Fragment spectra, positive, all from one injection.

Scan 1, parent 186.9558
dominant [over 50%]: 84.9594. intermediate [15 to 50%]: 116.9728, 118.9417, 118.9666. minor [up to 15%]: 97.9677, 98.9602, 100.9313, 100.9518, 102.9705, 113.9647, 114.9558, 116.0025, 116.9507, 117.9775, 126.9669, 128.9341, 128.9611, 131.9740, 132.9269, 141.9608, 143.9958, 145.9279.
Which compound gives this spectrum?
Likely inorganic or metal-containing ion. Elutes at 12.4 min.

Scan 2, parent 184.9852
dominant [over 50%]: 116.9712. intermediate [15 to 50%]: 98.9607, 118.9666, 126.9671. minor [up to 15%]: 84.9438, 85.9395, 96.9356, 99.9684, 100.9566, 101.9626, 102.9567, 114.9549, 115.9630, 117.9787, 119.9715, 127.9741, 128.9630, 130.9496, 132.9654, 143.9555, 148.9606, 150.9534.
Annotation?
Likely inorganic or metal-containing ion. Elutes at 12.2 min.

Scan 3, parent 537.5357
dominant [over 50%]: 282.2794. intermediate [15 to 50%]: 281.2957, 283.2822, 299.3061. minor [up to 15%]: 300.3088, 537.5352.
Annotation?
Tentatively N-[2-(hexadecanoylamino)ethyl]hexadecanamide, CCCCCCCCCCCCCCCC(=O)NCCNC(=O)CCCCCCCCCCCCCCC or a related isomer (C34H68N2O2, [M+H]+). Likely class: Fatty Acyls. Elutes at 11.4 min.
Chance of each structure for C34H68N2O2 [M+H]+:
- N-[2-(hexadecanoylamino)ethyl]hexadecanamide, CCCCCCCCCCCCCCCC(=O)NCCNC(=O)CCCCCCCCCCCCCCC 0.68
- something else 0.32
Assigned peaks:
- 282.2794 C18H36NO+
- 299.3061 C18H39N2O+
- 537.5352 C34H69N2O2+ precursor

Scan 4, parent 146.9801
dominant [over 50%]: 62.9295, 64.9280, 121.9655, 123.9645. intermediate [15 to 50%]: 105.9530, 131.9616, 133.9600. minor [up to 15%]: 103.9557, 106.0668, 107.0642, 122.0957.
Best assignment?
Likely inorganic or metal-containing ion. Elutes at 12.1 min.

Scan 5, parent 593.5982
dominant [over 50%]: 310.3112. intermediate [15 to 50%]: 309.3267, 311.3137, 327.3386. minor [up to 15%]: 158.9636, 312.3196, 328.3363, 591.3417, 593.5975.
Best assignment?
Tentative composition C38H77N2O2+. This spectrum alone may not be enough to confirm it. Elutes at 11.8 min.

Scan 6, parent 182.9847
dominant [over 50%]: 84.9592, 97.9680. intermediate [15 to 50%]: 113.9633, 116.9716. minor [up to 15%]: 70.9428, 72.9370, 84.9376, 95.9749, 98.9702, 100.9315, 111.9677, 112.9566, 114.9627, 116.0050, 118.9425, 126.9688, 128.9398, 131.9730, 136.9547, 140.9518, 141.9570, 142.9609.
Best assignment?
Likely inorganic or metal-containing ion. Elutes at 12.4 min.

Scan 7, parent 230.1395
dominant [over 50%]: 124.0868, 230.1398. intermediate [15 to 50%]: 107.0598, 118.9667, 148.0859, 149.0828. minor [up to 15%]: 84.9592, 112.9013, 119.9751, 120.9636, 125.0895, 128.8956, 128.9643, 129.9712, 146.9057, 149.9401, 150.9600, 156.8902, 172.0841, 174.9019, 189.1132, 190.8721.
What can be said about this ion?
Tentative composition C12H16N5+. This scan alone may not settle the call. Elutes at 12.3 min.
Assigned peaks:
- 107.0598 C6H7N2+ loss of C6H9N3
- 124.0868 C6H10N3+ loss of C6H6N2
- 148.0859 C8H10N3+ loss of C4H6N2
- 189.1132 C10H13N4+ loss of C2H3N
- 230.1398 C12H16N5+ precursor

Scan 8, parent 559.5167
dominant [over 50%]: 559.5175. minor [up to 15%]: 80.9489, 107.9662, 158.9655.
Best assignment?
Likely inorganic or metal-containing ion. Elutes at 12.0 min.

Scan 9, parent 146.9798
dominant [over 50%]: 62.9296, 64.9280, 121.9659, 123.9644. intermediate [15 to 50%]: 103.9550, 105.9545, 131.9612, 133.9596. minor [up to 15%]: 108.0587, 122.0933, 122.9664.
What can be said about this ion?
Likely inorganic or metal-containing ion. Elutes at 12.1 min.

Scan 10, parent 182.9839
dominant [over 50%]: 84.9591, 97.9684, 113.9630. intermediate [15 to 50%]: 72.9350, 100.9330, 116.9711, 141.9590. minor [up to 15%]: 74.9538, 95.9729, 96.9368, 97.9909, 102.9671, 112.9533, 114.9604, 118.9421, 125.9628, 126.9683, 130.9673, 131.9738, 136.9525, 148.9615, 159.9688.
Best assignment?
Likely inorganic or metal-containing ion. Elutes at 12.4 min.

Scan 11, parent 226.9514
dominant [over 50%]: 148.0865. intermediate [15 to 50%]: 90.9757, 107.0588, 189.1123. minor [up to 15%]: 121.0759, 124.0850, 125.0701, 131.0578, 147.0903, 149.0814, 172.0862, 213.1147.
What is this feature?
Likely inorganic or metal-containing ion. This scan alone may not settle the call. Elutes at 12.1 min.

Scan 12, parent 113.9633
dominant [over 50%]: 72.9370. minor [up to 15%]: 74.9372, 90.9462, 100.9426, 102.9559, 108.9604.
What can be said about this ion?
Likely inorganic or metal-containing ion. Elutes at 12.3 min.

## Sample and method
Species: Acinonyx jubatus
MS platform: maXis
Study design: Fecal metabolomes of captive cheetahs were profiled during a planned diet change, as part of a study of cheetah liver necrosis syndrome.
Sample: treatment: beef-only diet; material: feces; method: C18 UHPLC, maXis Q-TOF, positive mode; extract: 50% methanol
Study: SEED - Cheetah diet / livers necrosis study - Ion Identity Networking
